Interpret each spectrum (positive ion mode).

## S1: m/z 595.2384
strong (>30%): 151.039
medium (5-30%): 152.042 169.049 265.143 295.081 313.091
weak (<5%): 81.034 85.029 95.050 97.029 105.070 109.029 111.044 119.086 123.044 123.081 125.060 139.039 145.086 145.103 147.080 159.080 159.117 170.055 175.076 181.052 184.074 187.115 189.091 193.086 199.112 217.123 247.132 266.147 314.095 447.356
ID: Tentative composition C29H39O13+. Estimated probability 0.81. Retention 182 s.
Assigned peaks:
  313.091 C14H17O8+
  295.081 C14H15O7+
  265.143 C15H21O4+
  247.132 C15H19O3+
  169.049 C8H9O4+
  151.039 C8H7O3+
  111.044 C6H7O2+

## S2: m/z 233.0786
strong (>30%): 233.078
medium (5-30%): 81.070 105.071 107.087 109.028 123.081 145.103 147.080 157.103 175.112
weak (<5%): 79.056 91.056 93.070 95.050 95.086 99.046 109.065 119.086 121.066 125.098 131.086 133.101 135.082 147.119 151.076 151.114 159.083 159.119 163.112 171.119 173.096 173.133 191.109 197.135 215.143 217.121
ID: Tentative composition C11H14NaO4+. This scan alone may not settle the call. Retention 183 s.

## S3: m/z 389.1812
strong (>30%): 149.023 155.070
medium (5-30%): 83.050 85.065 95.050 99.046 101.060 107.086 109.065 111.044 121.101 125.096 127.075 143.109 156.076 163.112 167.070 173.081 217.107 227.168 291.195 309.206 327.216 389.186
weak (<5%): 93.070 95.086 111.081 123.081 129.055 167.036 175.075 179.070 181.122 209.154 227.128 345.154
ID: [M+H]+ of C18H28O9; best candidate, uncertain: 1,4,7,14,17-pentaoxacyclotricosane-8,13,18,23-tetrone, O=C1CCCCC(=O)OCCOC(=O)CCCCC(=O)OCCOCCO1. This scan alone may not settle the call. Estimated probability 0.60. Retention 183 s.
Assigned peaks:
  345.154 C16H25O8+ (C2H4O lost)
  217.107 C10H17O5+
  209.154 C13H21O2+
  179.070 C10H11O3+
  175.075 C11H11O2+
  173.081 C8H13O4+
  167.070 C9H11O3+
  163.112 C11H15O+
  155.070 C8H11O3+
  149.023 C8H5O3+
  129.055 C6H9O3+
  127.075 C7H11O2+
  121.101 C9H13+
  111.081 C7H11O+
  111.044 C6H7O2+
  109.065 C7H9O+
  107.086 C8H11+
  101.060 C5H9O2+
  95.050 C6H7O+
  93.070 C7H9+
  85.065 C5H9O+
  83.050 C5H7O+
Structure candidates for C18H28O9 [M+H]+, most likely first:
  1,4,7,14,17-pentaoxacyclotricosane-8,13,18,23-tetrone, O=C1CCCCC(=O)OCCOC(=O)CCCCC(=O)OCCOCCO1: 0.60
  something else: 0.40

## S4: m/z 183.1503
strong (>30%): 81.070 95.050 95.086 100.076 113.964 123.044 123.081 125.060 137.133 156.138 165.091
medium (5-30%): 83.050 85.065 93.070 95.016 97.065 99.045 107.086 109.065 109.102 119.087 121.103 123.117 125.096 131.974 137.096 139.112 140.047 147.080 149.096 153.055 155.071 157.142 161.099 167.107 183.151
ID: By mass alone: 156.138 C9H18NO+, 139.112 C9H15O+, 137.133 C10H17+, 137.096 C9H13O+, 123.117 C9H15+, 109.102 C8H13+, 109.065 C7H9O+, 107.086 C8H11+, 100.076 C5H10NO+, 97.065 C6H9O+, 95.086 C7H11+, 95.050 C6H7O+, 93.070 C7H9+, 85.065 C5H9O+, 83.050 C5H7O+, 81.070 C6H9+. Formula: undetermined. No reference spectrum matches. Retention 183 s.

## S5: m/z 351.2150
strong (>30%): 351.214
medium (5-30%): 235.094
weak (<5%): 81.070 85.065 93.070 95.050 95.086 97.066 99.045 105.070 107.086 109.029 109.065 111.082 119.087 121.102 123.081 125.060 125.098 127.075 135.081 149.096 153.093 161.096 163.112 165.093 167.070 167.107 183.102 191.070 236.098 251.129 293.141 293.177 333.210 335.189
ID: Tentative composition C18H32NaO5+. Estimated probability 0.56. Retention 184 s.
Assigned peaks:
  351.214 precursor
  235.094 C11H16NaO4+
  183.102 C10H15O3+
  167.107 C10H15O2+
  167.070 C9H11O3+
  163.112 C11H15O+
  161.096 C11H13O+
  149.096 C10H13O+
  127.075 C7H11O2+
  125.060 C7H9O2+
  121.102 C9H13+
  109.065 C7H9O+
  109.029 C6H5O2+
  107.086 C8H11+
  105.070 C8H9+
  99.045 C5H7O2+
  95.086 C7H11+
  95.050 C6H7O+
  93.070 C7H9+
  85.065 C5H9O+
  81.070 C6H9+

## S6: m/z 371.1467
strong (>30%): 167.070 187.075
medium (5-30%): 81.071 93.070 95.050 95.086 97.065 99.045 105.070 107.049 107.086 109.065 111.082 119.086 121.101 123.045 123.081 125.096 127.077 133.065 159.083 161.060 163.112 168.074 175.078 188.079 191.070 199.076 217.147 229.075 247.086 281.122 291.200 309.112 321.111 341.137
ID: Probably not a sample metabolite as such: calcium adduct ion, CaC13H28N2O6Na+. Estimated probability 0.51. Retention 184 s.

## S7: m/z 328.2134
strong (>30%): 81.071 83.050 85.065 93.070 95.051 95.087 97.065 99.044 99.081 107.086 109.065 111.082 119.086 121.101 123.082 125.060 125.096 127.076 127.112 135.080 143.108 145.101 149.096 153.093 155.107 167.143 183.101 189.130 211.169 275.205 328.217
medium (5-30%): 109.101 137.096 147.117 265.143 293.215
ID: Tentative composition C17H30NO5+. Possibly formed in the source. Estimated probability 0.65. Retention 185 s.
Assigned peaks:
  265.143 C15H21O4+ (C2H9NO lost)
  211.169 C13H23O2+
  183.101 C10H15O3+
  167.143 C11H19O+
  155.107 C9H15O2+
  149.096 C10H13O+
  147.117 C11H15+
  145.101 C11H13+
  137.096 C9H13O+
  127.112 C8H15O+
  127.076 C7H11O2+
  125.060 C7H9O2+
  121.101 C9H13+
  119.086 C9H11+
  109.101 C8H13+
  109.065 C7H9O+
  107.086 C8H11+
  99.081 C6H11O+
  99.044 C5H7O2+
  97.065 C6H9O+
  93.070 C7H9+
  85.065 C5H9O+
  83.050 C5H7O+
  81.071 C6H9+

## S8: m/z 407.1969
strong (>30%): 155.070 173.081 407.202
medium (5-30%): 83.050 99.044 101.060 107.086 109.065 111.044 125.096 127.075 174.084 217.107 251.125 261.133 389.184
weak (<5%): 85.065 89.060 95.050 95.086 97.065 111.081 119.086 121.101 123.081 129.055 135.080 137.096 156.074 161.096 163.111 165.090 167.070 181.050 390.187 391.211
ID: By mass alone: 155.070 C8H11O3+, 127.075 C7H11O2+, 111.044 C6H7O2+, 109.065 C7H9O+, 107.086 C8H11+, 101.060 C5H9O2+, 99.044 C5H7O2+, 83.050 C5H7O+. Candidate ion formulas, none certain: C16H31N4O6S+ 0.12. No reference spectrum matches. Retention 186 s.

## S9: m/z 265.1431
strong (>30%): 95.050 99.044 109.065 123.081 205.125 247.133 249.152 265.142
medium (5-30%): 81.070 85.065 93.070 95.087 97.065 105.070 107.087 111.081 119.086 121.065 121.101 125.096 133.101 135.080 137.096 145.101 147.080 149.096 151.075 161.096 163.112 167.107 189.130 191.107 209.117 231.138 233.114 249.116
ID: Mass differences fit H2O to 247.133, C5H8O4 to 133.101, C6H10O4 to 119.086. By mass alone: 149.096 C10H13O+, 145.101 C11H13+, 137.096 C9H13O+, 133.101 C10H13+, 121.101 C9H13+, 121.065 C8H9O+, 119.086 C9H11+, 111.081 C7H11O+, 109.065 C7H9O+, 105.070 C8H9+, 99.044 C5H7O2+, 97.065 C6H9O+, 95.050 C6H7O+, 93.070 C7H9+, 85.065 C5H9O+, 81.070 C6H9+. Formula: undetermined. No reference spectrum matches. Retention 186 s.

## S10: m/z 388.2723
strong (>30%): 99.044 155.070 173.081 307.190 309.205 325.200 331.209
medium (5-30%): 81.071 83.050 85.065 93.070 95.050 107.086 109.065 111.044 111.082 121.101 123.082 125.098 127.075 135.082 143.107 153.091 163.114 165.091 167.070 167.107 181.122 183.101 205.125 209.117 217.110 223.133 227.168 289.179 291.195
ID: By mass alone: 155.070 C8H11O3+, 143.107 C8H15O2+, 127.075 C7H11O2+, 121.101 C9H13+, 111.044 C6H7O2+, 109.065 C7H9O+, 107.086 C8H11+, 99.044 C5H7O2+, 95.050 C6H7O+, 93.070 C7H9+, 85.065 C5H9O+, 83.050 C5H7O+, 81.071 C6H9+. Formula: undetermined. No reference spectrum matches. Retention 186 s.

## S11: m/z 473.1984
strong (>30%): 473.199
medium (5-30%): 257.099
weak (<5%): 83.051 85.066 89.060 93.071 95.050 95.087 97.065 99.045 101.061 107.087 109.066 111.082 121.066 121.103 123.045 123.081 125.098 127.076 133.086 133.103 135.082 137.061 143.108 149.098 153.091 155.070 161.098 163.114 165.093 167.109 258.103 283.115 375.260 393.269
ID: Tentative composition C20H34NaO11+. Another ion of the same compound would help confirm this. Retention 186 s.

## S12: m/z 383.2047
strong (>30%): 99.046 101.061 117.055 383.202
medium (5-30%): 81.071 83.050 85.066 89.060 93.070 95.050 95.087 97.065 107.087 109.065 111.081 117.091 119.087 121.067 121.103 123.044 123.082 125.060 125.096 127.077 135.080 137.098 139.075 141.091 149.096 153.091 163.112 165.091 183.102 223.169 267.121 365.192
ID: Tentative composition C18H32NaO7+. The call may need more than this one scan. Estimated probability 0.60. Retention 187 s.
Assigned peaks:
  383.202 precursor
  267.121 C12H20NaO5+
  223.169 C14H23O2+
  183.102 C10H15O3+
  165.091 C10H13O2+
  163.112 C11H15O+
  153.091 C9H13O2+
  149.096 C10H13O+
  141.091 C8H13O2+
  139.075 C8H11O2+
  125.060 C7H9O2+
  123.044 C7H7O2+
  117.091 C6H13O2+
  117.055 C5H9O3+
  111.081 C7H11O+
  109.065 C7H9O+
  97.065 C6H9O+
  95.050 C6H7O+
  93.070 C7H9+
  89.060 C4H9O2+
  83.050 C5H7O+
  81.071 C6H9+
Structure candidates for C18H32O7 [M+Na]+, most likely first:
  Tributyl citrate, CCCCOC(=O)CC(O)(CC(=O)OCCCC)C(=O)OCCCC: 0.43
  something else: 0.57

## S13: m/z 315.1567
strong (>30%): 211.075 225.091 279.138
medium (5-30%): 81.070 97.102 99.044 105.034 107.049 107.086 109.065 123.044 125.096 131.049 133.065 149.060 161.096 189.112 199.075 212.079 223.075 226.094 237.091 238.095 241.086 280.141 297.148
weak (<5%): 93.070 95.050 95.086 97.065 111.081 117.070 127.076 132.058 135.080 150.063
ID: Composition C17H24NaO4+; not identified further. Another ion of the same compound would help confirm this. Retention 187 s.

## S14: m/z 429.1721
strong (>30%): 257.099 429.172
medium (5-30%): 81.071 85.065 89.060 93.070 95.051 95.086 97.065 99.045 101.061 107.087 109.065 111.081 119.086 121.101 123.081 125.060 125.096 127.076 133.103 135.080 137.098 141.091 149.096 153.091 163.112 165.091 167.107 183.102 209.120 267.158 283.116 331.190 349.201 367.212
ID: Tentative composition C18H30NaO10+. This scan alone may not settle the call. Estimated probability 0.63. Retention 188 s.
Assigned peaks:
  429.172 precursor
  283.116 C12H20NaO6+
  267.158 C15H23O4+
  257.099 C10H18NaO6+
  183.102 C10H15O3+
  167.107 C10H15O2+
  165.091 C10H13O2+
  163.112 C11H15O+
  153.091 C9H13O2+
  149.096 C10H13O+
  141.091 C8H13O2+
  127.076 C7H11O2+
  125.060 C7H9O2+
  121.101 C9H13+
  119.086 C9H11+
  111.081 C7H11O+
  109.065 C7H9O+
  99.045 C5H7O2+
  97.065 C6H9O+
  95.086 C7H11+
  93.070 C7H9+
  89.060 C4H9O2+
  85.065 C5H9O+
  81.071 C6H9+

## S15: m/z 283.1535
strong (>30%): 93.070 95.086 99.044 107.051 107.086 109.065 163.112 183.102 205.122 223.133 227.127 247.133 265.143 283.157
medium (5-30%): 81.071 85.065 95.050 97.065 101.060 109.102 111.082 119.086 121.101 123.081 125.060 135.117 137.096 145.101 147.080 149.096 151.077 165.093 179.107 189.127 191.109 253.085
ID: Likely formula C15H22O5 ([M+H]+, ion C15H23O5+). Estimated probability 0.92. Retention 189 s.
Assigned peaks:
  283.157 precursor
  265.143 C15H21O4+ (H2O lost)
  247.133 C15H19O3+ (2 H2O lost)
  227.127 C12H19O4+ (C3H4O lost)
  223.133 C13H19O3+ (C2H4O2 lost)
  205.122 C13H17O2+ (C2H6O3 lost)
  189.127 C13H17O+ (C2H6O4 lost)
  183.102 C10H15O3+
  179.107 C11H15O2+
  163.112 C11H15O+
  149.096 C10H13O+
  147.080 C10H11O+
  145.101 C11H13+
  137.096 C9H13O+
  135.117 C10H15+
  125.060 C7H9O2+
  121.101 C9H13+
  119.086 C9H11+
  109.102 C8H13+
  109.065 C7H9O+
  107.086 C8H11+
  101.060 C5H9O2+
  99.044 C5H7O2+
  97.065 C6H9O+
  95.086 C7H11+
  95.050 C6H7O+
  93.070 C7H9+
  85.065 C5H9O+
  81.071 C6H9+

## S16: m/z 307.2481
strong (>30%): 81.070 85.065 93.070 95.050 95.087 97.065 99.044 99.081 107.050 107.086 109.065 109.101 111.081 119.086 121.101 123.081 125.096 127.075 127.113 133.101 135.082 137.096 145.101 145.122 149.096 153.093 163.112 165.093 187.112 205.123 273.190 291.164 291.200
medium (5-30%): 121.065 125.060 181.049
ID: Candidate ion formulas, none certain: C16H35O5+ 0.67. The first would be C16H34O5 as [M+H]+. Assuming C16H35O5+: fragments: 163.112 C11H15O+, 149.096 C10H13O+, 145.122 C8H17O2+, 145.101 C11H13+, 137.096 C9H13O+, 133.101 C10H13+, 127.075 C7H11O2+, 125.060 C7H9O2+, 121.101 C9H13+, 121.065 C8H9O+, 119.086 C9H11+, 111.081 C7H11O+, 109.101 C8H13+, 109.065 C7H9O+, 107.086 C8H11+, 107.050 C7H7O+, 99.081 C6H11O+, 99.044 C5H7O2+, 97.065 C6H9O+, 95.050 C6H7O+, 93.070 C7H9+, 85.065 C5H9O+, 81.070 C6H9+. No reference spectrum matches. Retention 189 s.

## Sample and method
Listed for the study as a whole: Homo sapiens, environmental samples
Instrument: Orbitrap (Q-Exactive)
Study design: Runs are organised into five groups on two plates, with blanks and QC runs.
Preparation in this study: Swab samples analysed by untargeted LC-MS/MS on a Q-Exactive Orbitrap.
Material: swab
